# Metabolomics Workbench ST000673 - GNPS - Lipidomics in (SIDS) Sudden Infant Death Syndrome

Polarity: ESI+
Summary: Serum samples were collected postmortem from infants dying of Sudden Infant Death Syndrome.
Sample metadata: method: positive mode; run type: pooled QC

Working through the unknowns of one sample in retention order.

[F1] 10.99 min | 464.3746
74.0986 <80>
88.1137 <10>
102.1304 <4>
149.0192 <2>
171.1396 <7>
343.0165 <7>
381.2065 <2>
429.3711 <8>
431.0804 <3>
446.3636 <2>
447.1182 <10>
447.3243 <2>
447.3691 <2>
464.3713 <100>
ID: Ion formula probably C28H50NO4+. A better scan would help confirm this. Some main peaks are unassigned, so the spectrum may be mixed.

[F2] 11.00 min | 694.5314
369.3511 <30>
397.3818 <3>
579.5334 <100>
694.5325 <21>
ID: Ion formula probably C37H77NO8P+.

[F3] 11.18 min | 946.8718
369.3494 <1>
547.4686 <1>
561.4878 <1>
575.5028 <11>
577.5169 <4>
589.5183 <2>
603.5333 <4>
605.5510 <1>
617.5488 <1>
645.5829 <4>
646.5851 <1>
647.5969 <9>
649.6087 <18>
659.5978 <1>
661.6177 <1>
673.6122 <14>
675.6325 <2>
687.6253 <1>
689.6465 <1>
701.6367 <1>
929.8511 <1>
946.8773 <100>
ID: Ion formula C60H116NO6+; adduct and structure open. Likely class: Glycerolipids. Estimated probability 1.00.
Peak formulas, by exact mass: m/z 946.8773 C60H116NO6+ (precursor); m/z 929.8511 C60H113O6+; m/z 687.6253 C45H83O4+; m/z 675.6325 C44H83O4+; m/z 673.6122 C44H81O4+; m/z 661.6177 C43H81O4+; m/z 659.5978 C43H79O4+; m/z 647.5969 C42H79O4+; m/z 645.5829 C42H77O4+; m/z 605.5510 C39H73O4+; m/z 603.5333 C39H71O4+; m/z 589.5183 C38H69O4+; m/z 577.5169 C37H69O4+; m/z 575.5028 C37H67O4+; m/z 561.4878 C36H65O4+

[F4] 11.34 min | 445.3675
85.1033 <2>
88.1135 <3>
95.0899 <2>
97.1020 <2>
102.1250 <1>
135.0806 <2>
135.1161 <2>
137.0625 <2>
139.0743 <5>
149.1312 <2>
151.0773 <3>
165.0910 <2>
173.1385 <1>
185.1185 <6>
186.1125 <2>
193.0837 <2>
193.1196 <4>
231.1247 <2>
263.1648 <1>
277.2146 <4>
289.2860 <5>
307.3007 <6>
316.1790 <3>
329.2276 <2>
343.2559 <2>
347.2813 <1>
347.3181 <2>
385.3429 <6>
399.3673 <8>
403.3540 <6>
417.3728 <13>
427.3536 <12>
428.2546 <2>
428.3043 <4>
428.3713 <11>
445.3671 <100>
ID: Ion formula probably C29H49O3+. The call may need more than this one scan.

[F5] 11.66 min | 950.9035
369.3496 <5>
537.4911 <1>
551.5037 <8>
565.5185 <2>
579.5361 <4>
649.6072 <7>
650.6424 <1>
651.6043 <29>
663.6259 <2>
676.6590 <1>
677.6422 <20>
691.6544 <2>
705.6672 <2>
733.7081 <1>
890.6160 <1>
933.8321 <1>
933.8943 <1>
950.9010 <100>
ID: Formula: undetermined. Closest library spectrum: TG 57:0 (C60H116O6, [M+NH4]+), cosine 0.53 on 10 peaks; too weak to name it.

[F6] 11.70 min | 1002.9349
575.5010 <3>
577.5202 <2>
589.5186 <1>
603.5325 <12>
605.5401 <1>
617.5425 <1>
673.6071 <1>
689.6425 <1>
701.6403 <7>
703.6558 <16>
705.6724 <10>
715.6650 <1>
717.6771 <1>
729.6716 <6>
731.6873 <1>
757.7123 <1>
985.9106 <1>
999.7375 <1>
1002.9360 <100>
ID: Ion formula C64H124NO6+; adduct and structure open.

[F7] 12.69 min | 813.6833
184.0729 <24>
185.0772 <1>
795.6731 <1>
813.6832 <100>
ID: Probably SM 42:2;O2, C47H93N2O6P, as [M+H]+. Estimated probability 0.87.
Peak formulas, by exact mass: m/z 813.6832 C47H94N2O6P+ (precursor); m/z 184.0729 C5H15NO4P+

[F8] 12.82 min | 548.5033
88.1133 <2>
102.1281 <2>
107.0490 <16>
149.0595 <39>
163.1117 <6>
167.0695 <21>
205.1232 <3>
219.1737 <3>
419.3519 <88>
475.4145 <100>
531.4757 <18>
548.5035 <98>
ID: Tentatively Irganox 1076, CCCCCCCCCCCCCCCCCCOC(=O)CCc1cc(C(C)(C)C)c(O)c(C(C)(C)C)c1 or a related isomer (C35H62O3, [M+NH4]+). Likely class: Fatty Acyls. Estimated probability 0.54.
Possible structures for C35H62O3 [M+NH4]+ (probability): Irganox 1076, CCCCCCCCCCCCCCCCCCOC(=O)CCc1cc(C(C)(C)C)c(O)c(C(C)(C)C)c1, p=0.54; octadecyl 3-(2,3-ditert-butyl-4-hydroxyphenyl)propanoate, CCCCCCCCCCCCCCCCCCOC(=O)CCc1ccc(O)c(C(C)(C)C)c1C(C)(C)C, p=0.03; not listed, p=0.43
Peak formulas, by exact mass: m/z 548.5035 C35H66NO3+ (precursor); m/z 531.4757 C35H63O3+; m/z 475.4145 C31H55O3+; m/z 419.3519 C27H47O3+; m/z 167.0695 C9H11O3+; m/z 163.1117 C11H15O+; m/z 149.0595 C9H9O2+; m/z 107.0490 C7H7O+
